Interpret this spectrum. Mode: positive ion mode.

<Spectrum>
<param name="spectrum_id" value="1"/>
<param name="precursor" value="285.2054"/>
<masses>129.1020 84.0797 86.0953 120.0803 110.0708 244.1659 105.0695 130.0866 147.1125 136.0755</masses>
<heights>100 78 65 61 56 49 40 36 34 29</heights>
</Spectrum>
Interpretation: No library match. Formula: undetermined. By mass alone: 120.0803 C8H10N+, 110.0708 C5H8N3+. Retention 3.8 min.

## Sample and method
Source: Kyphosus hawaiiensis
Acquired on: maXis
Preparation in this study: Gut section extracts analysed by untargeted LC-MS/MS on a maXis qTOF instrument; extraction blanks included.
Material: gut (foregut or midgut)
Setting: wild-caught
Treatment: wild diet
Project: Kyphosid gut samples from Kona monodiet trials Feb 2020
